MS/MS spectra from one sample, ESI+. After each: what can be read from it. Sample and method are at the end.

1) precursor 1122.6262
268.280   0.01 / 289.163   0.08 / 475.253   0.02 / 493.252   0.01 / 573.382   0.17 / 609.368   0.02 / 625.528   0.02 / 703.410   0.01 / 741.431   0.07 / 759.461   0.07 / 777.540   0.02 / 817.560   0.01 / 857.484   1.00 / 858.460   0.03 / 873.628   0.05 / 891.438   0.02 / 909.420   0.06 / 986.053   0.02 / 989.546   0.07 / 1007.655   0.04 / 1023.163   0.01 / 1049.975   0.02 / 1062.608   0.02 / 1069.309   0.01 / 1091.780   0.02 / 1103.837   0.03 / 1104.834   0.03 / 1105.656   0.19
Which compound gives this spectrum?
Best ion formula, uncertain: C53H88N9O17+. RT 1651 s.
Annotated peaks: 909.420 = C40H61N8O16+; 289.163 = C14H25O6+

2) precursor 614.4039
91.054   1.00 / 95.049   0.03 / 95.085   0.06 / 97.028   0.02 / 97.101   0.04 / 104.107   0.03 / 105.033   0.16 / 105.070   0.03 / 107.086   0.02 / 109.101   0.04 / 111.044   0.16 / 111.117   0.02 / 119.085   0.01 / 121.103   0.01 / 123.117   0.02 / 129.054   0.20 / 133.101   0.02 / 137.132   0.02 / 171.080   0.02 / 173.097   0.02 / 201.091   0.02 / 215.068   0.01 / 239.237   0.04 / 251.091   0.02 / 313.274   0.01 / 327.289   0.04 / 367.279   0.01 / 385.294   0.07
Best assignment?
Ion C36H56NO7+, likely [M+NH4]+ of C36H52O7; structure open. RT 1612 s.
Annotated peaks: 385.294 = C22H41O5+; 327.289 = C20H39O3+; 129.054 = C6H9O3+; 111.044 = C6H7O2+; 105.033 = C7H5O+; 97.101 = C7H13+; 95.085 = C7H11+; 91.054 = C7H7+

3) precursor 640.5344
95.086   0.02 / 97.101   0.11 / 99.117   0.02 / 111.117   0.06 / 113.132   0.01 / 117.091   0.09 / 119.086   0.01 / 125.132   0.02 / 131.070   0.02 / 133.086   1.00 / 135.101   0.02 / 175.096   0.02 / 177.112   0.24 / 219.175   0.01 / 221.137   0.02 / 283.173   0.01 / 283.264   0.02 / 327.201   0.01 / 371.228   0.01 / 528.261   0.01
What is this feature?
Tentatively CCCCCCCCCCCCCCCCCCOCCOCCOCCOCCOCCOCCOCCOCCO or a related isomer (C34H70O9, [M+NH4]+). Class: Organooxygen compounds. RT 1611 s.
Annotated peaks: 117.091 = C6H13O2+; 111.117 = C8H15+; 97.101 = C7H13+
Chance of each structure for C34H70O9 [M+NH4]+: CCCCCCCCCCCCCCCCCCOCCOCCOCCOCCOCCOCCOCCOCCO (0.67); none of these (0.33)

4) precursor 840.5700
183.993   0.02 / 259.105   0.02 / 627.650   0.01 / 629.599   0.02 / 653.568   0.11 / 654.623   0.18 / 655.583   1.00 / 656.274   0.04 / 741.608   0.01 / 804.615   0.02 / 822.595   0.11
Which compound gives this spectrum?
Ion C46H83NO10P+, likely [M+H]+ of C46H82NO10P; structure open. A better scan would help confirm this. RT 1652 s.
Annotated peaks: 653.568 = C40H77O6+ (loss of C6H6NO4P)

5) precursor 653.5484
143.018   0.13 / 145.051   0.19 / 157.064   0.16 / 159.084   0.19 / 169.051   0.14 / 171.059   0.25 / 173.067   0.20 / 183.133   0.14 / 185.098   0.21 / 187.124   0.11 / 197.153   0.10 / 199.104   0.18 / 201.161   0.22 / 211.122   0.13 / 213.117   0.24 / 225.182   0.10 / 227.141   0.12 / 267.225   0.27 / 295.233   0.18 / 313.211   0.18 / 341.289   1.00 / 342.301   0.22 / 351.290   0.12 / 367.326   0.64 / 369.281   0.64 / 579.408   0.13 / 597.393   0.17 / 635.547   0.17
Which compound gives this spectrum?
Composition C43H73O4+; not identified further. A better scan would help confirm this. Some main peaks are unassigned, so the spectrum may be mixed. RT 1626 s.

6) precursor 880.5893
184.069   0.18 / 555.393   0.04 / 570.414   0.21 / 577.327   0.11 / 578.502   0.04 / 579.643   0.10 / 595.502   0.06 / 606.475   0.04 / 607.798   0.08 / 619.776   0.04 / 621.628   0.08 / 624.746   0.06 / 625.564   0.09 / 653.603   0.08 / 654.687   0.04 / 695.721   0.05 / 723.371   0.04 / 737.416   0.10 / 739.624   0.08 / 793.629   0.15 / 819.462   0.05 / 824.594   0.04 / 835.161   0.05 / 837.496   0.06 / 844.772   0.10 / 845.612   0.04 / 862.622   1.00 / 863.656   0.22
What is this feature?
Best ion formula, uncertain: C45H87NO13P+. Some main peaks are unassigned, so the spectrum may be mixed. RT 1643 s.

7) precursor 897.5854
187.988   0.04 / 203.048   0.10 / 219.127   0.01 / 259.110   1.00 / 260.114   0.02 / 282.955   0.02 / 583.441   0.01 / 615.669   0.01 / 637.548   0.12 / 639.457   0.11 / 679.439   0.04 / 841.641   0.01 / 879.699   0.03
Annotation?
Best ion formula, uncertain: C49H86O12P+. Another ion of the same compound would help confirm this. RT 1630 s.
Annotated peaks: 639.457 = C33H68O9P+; 259.110 = C12H20O4P+

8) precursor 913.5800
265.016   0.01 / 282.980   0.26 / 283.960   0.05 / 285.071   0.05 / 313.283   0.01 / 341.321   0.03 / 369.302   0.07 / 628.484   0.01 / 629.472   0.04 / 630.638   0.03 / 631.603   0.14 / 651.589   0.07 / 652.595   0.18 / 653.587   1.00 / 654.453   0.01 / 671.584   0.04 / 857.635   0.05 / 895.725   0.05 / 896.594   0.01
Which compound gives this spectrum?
Ion C47H87NaO13P+, likely [M+Na]+ of C47H87O13P; structure open. A better scan would help confirm this. RT 1650 s.
Annotated peaks: 653.587 = C44H77O3+; 631.603 = C42H79O3+; 285.071 = C7H19NaO8P+

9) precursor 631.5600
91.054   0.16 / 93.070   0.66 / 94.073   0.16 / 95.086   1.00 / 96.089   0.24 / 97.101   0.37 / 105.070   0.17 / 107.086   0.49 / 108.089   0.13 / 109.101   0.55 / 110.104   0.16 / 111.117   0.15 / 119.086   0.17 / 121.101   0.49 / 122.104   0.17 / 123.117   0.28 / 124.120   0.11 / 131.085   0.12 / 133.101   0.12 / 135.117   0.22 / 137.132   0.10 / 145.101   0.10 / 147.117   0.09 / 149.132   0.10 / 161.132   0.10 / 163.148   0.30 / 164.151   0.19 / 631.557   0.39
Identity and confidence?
Low-mass fragments fit 163.148 C12H19+, 161.132 C12H17+, 149.132 C11H17+, 147.117 C11H15+, 145.101 C11H13+, 137.132 C10H17+, 135.117 C10H15+, 133.101 C10H13+, 131.085 C10H11+, 123.117 C9H15+, 121.101 C9H13+, 119.086 C9H11+, 111.117 C8H15+, 109.101 C8H13+, 107.086 C8H11+, 105.070 C8H9+, 97.101 C7H13+, 95.086 C7H11+, 93.070 C7H9+, 91.054 C7H7+. Candidate ion formulas, none certain: C36H75N2O6+ (76% of fragment height). RT 1639 s.

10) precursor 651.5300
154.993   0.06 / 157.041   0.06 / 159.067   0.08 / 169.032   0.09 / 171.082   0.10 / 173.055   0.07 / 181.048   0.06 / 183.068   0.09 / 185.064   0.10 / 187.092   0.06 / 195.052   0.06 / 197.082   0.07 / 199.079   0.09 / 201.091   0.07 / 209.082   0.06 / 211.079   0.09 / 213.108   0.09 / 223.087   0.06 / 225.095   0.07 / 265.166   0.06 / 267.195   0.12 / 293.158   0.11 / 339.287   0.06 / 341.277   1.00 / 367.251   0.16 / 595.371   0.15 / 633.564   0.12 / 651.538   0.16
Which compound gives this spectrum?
Composition C43H71O4+; not identified further. A better scan would help confirm this. Some main peaks are unassigned, so the spectrum may be mixed. RT 1622 s.

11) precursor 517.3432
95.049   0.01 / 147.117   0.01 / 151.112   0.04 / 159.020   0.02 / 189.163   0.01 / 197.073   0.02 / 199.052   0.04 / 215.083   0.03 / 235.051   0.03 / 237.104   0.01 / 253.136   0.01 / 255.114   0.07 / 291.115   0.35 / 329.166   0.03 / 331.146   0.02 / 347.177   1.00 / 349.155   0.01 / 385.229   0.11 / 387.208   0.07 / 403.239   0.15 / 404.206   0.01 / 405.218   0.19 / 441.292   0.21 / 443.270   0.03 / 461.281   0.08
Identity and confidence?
Best ion formula, uncertain: C31H50O4P+. RT 1620 s.
Annotated peaks: 461.281 = C27H42O4P+ (loss of C4H8); 405.218 = C23H34O4P+ (loss of C8H16); 403.239 = C24H36O3P+ (loss of C7H14O); 387.208 = C23H32O3P+ (loss of C8H18O); 347.177 = C20H28O3P+ (loss of C11H22O); 291.115 = C16H20O3P+; 255.114 = C13H20O3P+; 199.052 = C9H12O3P+; 151.112 = C10H15O+

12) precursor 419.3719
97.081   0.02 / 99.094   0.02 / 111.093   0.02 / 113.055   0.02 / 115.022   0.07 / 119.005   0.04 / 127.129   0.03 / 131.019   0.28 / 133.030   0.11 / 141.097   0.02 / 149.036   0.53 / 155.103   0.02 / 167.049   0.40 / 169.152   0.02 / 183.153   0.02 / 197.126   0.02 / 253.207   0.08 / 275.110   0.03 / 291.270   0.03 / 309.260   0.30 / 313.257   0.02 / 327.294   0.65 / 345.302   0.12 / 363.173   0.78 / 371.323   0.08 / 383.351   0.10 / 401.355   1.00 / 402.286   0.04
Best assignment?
Composition C24H51O5+; not identified further. A better scan would help confirm this. Some main peaks are unassigned, so the spectrum may be mixed. RT 1628 s.

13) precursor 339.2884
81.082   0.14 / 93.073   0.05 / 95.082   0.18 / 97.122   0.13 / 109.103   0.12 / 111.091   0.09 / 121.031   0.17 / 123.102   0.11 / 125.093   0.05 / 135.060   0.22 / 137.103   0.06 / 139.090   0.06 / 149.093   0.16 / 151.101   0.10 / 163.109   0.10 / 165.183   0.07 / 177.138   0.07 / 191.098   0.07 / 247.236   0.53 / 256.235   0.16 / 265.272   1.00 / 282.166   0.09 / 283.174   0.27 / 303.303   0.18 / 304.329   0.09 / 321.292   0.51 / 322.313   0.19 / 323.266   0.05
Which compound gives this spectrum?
Composition C21H39O3+; not identified further. A better scan would help confirm this. Some main peaks are unassigned, so the spectrum may be mixed. RT 1610 s.

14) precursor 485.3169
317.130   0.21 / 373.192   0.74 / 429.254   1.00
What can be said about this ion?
Best ion formula, uncertain: C30H46O3P+. RT 1638 s.
Annotated peaks: 429.254 = C26H38O3P+ (loss of C4H8); 373.192 = C22H30O3P+ (loss of C8H16); 317.130 = C18H22O3P+ (loss of C12H24)

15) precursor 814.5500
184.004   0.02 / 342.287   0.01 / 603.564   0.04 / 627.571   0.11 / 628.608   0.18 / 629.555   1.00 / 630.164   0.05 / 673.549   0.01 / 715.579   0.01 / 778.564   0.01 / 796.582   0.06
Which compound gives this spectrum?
Best ion formula, uncertain: C44H79NO10P+. The selected precursor is its M+2 isotope peak. RT 1629 s.

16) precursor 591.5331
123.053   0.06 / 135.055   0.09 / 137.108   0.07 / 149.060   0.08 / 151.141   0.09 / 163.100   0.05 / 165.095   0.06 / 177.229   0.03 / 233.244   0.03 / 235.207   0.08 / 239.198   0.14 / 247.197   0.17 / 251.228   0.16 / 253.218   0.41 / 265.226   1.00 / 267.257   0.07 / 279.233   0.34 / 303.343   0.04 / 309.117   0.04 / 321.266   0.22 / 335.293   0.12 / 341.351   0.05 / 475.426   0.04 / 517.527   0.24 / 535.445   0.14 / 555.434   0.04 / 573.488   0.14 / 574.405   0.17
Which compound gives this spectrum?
Best ion formula, uncertain: C38H71O4+. A better scan would help confirm this. RT 1627 s.

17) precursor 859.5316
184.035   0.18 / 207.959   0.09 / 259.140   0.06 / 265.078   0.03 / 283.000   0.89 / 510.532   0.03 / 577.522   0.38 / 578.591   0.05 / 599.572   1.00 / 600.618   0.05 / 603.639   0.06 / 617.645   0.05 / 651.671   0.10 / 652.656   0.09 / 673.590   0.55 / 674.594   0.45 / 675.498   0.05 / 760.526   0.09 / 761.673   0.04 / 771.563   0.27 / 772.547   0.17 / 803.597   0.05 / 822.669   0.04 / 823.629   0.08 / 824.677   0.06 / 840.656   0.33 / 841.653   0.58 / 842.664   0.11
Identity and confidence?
Best ion formula, uncertain: C45H80O13P+. A better scan would help confirm this. RT 1624 s.

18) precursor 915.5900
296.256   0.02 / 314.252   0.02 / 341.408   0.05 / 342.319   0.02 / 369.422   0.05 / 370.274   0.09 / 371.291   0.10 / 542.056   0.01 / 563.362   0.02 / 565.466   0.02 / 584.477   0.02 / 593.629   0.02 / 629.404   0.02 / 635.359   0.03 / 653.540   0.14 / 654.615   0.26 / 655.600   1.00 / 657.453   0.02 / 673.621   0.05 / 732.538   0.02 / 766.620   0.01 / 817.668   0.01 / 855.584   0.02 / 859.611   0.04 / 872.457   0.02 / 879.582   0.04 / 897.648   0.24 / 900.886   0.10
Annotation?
A weak lead: PI 40:4, C49H87O13P, [M+H]+. A better scan would help confirm this. RT 1616 s.
Annotated peaks: 655.600 = C44H79O3+

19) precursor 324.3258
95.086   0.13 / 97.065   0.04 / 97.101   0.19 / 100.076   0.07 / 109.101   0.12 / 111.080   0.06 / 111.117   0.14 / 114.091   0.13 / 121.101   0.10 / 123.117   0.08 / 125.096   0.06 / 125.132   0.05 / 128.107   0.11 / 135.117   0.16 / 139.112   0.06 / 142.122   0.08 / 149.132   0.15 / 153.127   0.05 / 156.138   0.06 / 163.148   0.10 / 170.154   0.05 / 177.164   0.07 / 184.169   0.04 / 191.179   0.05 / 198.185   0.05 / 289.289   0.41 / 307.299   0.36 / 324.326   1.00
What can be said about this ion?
Ion C21H42NO+, likely [M+H]+ of C21H41NO; structure open. Class: Fatty Acyls. RT 1633 s.
Annotated peaks: 324.326 = precursor; 307.299 = C21H39O+ (loss of NH3); 289.289 = C21H37+ (loss of H2O + NH3); 198.185 = C12H24NO+ (loss of C9H18); 184.169 = C11H22NO+ (loss of C10H20); 177.164 = C13H21+ (loss of C8H21NO); 170.154 = C10H20NO+ (loss of C11H22); 163.148 = C12H19+ (loss of C9H23NO); 156.138 = C9H18NO+ (loss of C12H24); 153.127 = C10H17O+ (loss of C11H25N); 149.132 = C11H17+ (loss of C10H25NO); 142.122 = C8H16NO+ (loss of C13H26); 139.112 = C9H15O+ (loss of C12H27N); 135.117 = C10H15+ (loss of C11H27NO); 128.107 = C7H14NO+ (loss of C14H28); 125.132 = C9H17+ (loss of C12H25NO); 125.096 = C8H13O+ (loss of C13H29N); 123.117 = C9H15+; 121.101 = C9H13+; 114.091 = C6H12NO+; 111.117 = C8H15+; 111.080 = C7H11O+; 109.101 = C8H13+; 100.076 = C5H10NO+; 97.101 = C7H13+; 97.065 = C6H9O+; 95.086 = C7H11+

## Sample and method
Organism: Homo sapiens
Mass spectrometer: LTQ Orbitrap Velos
Preparation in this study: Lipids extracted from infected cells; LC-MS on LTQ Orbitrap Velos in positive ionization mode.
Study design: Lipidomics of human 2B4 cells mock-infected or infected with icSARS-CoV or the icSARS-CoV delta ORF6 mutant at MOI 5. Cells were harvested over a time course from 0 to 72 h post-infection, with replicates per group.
This injection: time: 72 h post-infection; strain: 2B4; dose: MOI 5; material: cells; treatment: icSARS-CoV infection; method: lipidomics, positive ionization, LTQ Orbitrap Velos
Title: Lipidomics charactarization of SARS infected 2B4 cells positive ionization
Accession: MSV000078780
